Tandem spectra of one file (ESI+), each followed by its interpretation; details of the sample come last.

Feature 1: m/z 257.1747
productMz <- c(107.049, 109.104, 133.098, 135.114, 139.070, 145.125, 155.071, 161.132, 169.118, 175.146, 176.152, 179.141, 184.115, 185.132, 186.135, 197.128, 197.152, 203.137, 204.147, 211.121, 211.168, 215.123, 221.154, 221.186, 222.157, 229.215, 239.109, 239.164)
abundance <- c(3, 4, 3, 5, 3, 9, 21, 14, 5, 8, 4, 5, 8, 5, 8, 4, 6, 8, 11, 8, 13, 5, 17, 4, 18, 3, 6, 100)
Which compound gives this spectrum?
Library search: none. Tentative formulas, best first: C14H25O4+ (score 0.94, explains 46%). If right, neutral C14H24O4, [M+H]+. If C14H25O4+: fragments: 239.164 C14H23O3+, 221.154 C14H21O2+, 211.168 C13H23O2+, 197.152 C12H21O2+, 185.132 C14H17+, 161.132 C12H17+, 155.071 C8H11O3+. Precursor loses H2O to 239.164, 2 H2O to 221.154. It comes off at 1100 s.

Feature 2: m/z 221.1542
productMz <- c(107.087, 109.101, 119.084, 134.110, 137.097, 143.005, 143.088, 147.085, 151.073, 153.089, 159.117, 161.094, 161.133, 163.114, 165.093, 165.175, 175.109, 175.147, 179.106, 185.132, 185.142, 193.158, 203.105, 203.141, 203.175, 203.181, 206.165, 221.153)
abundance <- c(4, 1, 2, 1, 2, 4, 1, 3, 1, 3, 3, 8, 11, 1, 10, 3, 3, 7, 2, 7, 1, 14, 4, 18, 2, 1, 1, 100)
assignment <- c(NA, "C8H13+", NA, NA, "C9H13O+ loss of C5H8O", NA, NA, NA, NA, NA, "C12H15+ loss of C2H6O2", NA, "C12H17+ loss of C2H4O2", NA, "C10H13O2+ loss of C4H8", NA, NA, "C13H19+ loss of CH2O2", "C11H15O2+ loss of C3H6", "C14H17+ loss of 2 H2O", NA, "C13H21O+ loss of CO", NA, NA, NA, NA, NA, "C14H21O2+ (precursor)")
Best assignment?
Ion formula C14H21O2+; adduct and structure open. This scan alone may not settle the call. Estimated probability 0.98. It comes off at 1096 s.

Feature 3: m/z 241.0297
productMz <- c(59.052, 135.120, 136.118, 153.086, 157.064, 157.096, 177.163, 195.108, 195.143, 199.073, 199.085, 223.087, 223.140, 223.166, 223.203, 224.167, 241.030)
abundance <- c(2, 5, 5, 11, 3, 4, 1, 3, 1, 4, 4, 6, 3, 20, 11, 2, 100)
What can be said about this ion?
Ion formula C12H10NaO2S+; adduct and structure open. This ion alone may not settle the call. It comes off at 1096 s.

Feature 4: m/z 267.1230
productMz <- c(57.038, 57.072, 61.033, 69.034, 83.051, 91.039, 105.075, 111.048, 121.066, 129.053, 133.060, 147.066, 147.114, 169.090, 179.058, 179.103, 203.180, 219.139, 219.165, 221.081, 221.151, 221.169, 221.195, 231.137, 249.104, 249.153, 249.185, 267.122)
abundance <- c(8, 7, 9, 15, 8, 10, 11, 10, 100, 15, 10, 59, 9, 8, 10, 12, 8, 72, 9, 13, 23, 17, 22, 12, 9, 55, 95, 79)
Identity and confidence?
Best ion formula, uncertain: C14H19O5+. This scan alone may not settle the call. It comes off at 1123 s.

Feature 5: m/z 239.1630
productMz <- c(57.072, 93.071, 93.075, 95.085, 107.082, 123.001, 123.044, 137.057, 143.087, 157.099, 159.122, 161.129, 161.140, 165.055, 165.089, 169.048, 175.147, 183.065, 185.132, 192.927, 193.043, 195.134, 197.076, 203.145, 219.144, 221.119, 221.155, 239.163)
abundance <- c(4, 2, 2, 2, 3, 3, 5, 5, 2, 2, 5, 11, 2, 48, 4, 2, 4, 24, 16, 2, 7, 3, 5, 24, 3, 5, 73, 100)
assignment <- c(NA, NA, NA, NA, NA, NA, "C7H7O2+", NA, NA, NA, NA, NA, NA, NA, NA, NA, "C13H19+ loss of CH2O2 + H2O", NA, "C14H17+ loss of 3 H2O", NA, NA, NA, NA, "C14H19O+ loss of 2 H2O", NA, NA, "C14H21O2+ loss of H2O", "C14H23O3+ (precursor)")
What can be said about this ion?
C14H23O3+; most likely C14H22O3 as [M+H]+. No structure assigned. This scan alone may not settle the call. Estimated probability 0.77. It comes off at 1098 s.

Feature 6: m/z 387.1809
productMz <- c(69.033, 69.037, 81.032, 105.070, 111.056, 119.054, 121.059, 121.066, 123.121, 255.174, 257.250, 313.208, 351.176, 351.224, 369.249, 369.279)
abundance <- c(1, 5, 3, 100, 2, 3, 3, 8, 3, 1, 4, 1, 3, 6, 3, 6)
assignment <- c(NA, NA, NA, "C8H9+", NA, NA, NA, "C8H9O+", NA, NA, NA, NA, NA, NA, NA, NA)
What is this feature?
Tentatively Cc1ccc(C2OC3COC(c4ccc(C)cc4)OC3C(C(O)CO)O2)cc1 (C22H26O6, [M+H]+). Estimated probability 0.66. It comes off at 1111 s.
Candidates for C22H26O6 [M+H]+, with the chance of each: Cc1ccc(C2OC3COC(c4ccc(C)cc4)OC3C(C(O)CO)O2)cc1: 0.66 | not listed: 0.34

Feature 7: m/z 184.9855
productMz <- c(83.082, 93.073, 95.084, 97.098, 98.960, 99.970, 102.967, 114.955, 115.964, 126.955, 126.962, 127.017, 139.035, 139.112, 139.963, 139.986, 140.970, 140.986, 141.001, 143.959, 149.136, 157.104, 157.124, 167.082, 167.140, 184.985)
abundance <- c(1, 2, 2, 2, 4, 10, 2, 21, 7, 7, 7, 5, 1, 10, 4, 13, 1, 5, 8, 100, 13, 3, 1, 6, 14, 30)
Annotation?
Likely inorganic or metal-containing ion. Estimated probability 0.80. It comes off at 1097 s.

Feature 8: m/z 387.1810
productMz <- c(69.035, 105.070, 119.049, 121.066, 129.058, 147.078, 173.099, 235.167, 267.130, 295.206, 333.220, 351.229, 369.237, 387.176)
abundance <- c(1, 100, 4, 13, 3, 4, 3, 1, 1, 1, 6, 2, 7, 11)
assignment <- c(NA, "C8H9+", NA, "C8H9O+", NA, NA, NA, NA, NA, NA, NA, NA, NA, NA)
What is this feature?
C22H27O6+; most likely C22H26O6 as [M+H]+. No structure assigned. Estimated probability 0.89. It comes off at 1093 s.
Candidates for C22H26O6 [M+H]+, with the chance of each: Cc1ccc(C2OC3COC(c4ccc(C)cc4)OC3C(C(O)CO)O2)cc1: 0.51 | Cc1ccc(C2OCC(C3OC(c4ccc(C)cc4)OC3C(O)CO)O2)cc1: 0.05 | Cc1ccc(C2OCC(C(O)C(O)C3COC(c4ccc(C)cc4)O3)O2)cc1: 0.04 | not listed: 0.40

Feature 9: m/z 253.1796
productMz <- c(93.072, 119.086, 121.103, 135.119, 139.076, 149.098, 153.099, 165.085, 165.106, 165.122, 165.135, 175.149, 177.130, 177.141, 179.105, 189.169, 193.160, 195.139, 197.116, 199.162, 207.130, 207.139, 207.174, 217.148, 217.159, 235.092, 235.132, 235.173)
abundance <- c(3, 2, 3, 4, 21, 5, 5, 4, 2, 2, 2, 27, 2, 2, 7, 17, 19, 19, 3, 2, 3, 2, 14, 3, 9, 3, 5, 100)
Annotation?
C15H25O3+; most likely C15H24O3 as [M+H]+. No structure assigned. It comes off at 1122 s.

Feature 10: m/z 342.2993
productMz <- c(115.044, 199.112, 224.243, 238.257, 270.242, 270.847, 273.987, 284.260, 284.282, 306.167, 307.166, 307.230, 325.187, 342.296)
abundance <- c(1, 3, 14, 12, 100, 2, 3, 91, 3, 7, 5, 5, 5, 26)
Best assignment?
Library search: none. Tentative formulas, best first: C20H40NO3+ (score 0.68, explains 45%). If right, neutral C20H39NO3, [M+H]+. If C20H40NO3+: fragments: 284.260 C17H34NO2+, 270.242 C16H32NO2+. It comes off at 1108 s.

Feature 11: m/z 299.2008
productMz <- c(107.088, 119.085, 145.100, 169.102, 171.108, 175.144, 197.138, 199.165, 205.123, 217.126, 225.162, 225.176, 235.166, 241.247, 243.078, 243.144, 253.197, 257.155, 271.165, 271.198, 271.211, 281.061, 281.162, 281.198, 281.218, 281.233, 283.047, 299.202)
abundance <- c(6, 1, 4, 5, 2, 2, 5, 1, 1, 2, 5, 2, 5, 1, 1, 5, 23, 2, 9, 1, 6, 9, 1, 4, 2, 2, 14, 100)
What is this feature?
Ion formula C20H27O2+; adduct and structure open. It comes off at 1100 s.

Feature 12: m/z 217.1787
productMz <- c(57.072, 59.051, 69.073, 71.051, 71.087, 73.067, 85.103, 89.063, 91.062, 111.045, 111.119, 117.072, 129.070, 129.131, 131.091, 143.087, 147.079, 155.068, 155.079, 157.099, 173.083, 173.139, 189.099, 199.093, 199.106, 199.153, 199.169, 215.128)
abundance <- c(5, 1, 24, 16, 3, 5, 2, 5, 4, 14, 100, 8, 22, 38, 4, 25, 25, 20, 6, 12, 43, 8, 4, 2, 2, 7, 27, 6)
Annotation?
Best ion formula, uncertain: C12H25O3+. This ion alone may not settle the call. It comes off at 1094 s.

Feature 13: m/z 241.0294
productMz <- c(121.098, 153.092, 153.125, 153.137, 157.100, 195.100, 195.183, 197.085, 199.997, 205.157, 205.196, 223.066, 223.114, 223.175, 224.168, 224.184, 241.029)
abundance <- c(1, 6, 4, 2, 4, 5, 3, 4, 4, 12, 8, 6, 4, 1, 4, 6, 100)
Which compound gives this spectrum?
Best ion formula, uncertain: C17H5O2+. May be an in-source fragment. It comes off at 1097 s.

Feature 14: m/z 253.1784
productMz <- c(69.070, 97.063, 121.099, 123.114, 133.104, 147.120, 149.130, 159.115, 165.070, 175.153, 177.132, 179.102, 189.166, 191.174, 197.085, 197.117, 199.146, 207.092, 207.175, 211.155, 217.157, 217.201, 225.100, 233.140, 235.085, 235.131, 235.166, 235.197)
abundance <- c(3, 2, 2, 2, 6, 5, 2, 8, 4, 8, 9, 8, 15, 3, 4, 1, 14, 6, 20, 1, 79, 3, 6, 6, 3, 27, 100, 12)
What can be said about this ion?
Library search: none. No confident formula. Precursor loses 2 H2O to 217.157, 3 H2O to 199.146. It comes off at 1106 s.

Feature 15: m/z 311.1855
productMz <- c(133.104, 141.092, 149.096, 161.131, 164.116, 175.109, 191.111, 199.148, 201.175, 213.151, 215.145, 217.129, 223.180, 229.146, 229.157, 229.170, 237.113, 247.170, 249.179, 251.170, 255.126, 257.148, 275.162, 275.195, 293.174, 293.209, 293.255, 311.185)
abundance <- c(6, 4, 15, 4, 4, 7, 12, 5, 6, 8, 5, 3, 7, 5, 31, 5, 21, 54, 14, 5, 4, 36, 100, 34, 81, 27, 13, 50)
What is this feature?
C17H27O5+; most likely C17H26O5 as [M+H]+. No structure assigned. It comes off at 1106 s.

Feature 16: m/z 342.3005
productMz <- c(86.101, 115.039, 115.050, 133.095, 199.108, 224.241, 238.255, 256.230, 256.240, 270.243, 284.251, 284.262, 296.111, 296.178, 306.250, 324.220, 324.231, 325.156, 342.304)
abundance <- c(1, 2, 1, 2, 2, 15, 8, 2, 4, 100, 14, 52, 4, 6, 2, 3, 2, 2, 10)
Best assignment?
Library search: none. Tentative formulas, best first: C20H40NO3+ (score 0.80, explains 49%). If right, neutral C20H39NO3, [M+H]+. If C20H40NO3+: fragments: 284.262 C17H34NO2+, 270.243 C16H32NO2+, 238.255 C16H32N+. It comes off at 1105 s.

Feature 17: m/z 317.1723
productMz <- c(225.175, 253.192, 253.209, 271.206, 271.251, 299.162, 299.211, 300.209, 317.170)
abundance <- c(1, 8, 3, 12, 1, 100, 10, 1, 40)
assignment <- c(NA, NA, NA, NA, NA, "C17H24NaO3+ loss of H2O", NA, NA, "C17H26NaO4+ (precursor)")
What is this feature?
Best ion formula, uncertain: C17H26NaO4+. Estimated probability 0.65. It comes off at 1102 s.
Candidates for C17H26O4 [M+Na]+, with the chance of each: 2-decyl-4,6-dihydroxybenzoic acid, CCCCCCCCCCc1cc(O)cc(O)c1C(=O)O: 0.12 | CCCCCCCCCc1cc(OC)cc(O)c1C(=O)O (in silico): 0.08 | 4-decyl-2,3-dihydroxybenzoic acid, CCCCCCCCCCc1ccc(C(=O)O)c(O)c1O: 0.07 | 2-hydroxy-6-(10-hydroxydecyl)benzoic acid, O=C(O)c1c(O)cccc1CCCCCCCCCCO: 0.04 | 3-decyl-2,6-dihydroxybenzoic acid, CCCCCCCCCCc1ccc(O)c(C(=O)O)c1O: 0.03 | not listed: 0.66

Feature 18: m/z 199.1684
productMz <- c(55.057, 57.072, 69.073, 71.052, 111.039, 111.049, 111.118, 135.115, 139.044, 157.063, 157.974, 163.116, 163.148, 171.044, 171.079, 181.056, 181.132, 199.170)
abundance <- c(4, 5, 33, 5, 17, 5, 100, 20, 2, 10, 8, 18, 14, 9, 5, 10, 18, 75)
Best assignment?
Best ion formula, uncertain: C12H23O2+. This scan alone may not settle the call. It comes off at 1107 s.

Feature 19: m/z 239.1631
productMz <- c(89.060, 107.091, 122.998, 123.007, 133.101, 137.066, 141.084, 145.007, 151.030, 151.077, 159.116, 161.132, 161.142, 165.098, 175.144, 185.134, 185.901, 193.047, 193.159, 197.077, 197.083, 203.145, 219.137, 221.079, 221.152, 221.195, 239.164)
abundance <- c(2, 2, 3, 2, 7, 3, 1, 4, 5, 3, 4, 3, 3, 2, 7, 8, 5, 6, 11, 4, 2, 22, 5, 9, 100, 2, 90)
assignment <- c(NA, NA, NA, NA, "C10H13+", NA, NA, NA, NA, NA, NA, NA, NA, NA, NA, "C14H17+ loss of 3 H2O", NA, NA, "C13H21O+ loss of CH2O2", NA, NA, "C14H19O+ loss of 2 H2O", NA, NA, "C14H21O2+ loss of H2O", NA, "C14H23O3+ (precursor)")
What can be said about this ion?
C14H23O3+; most likely C14H22O3 as [M+H]+. No structure assigned. Estimated probability 0.88. It comes off at 1093 s.

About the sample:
Organism or sample type: Aspergillus sydowii
Instrument: TripleTOF 5600
This injection: time: 4 days; treatment: 1 M NaCl (optimal); material: culture supernatant; strain: EXF-12860; method: TripleTOF 5600+ positive, Phenyl-Hexyl nanoLC
Project: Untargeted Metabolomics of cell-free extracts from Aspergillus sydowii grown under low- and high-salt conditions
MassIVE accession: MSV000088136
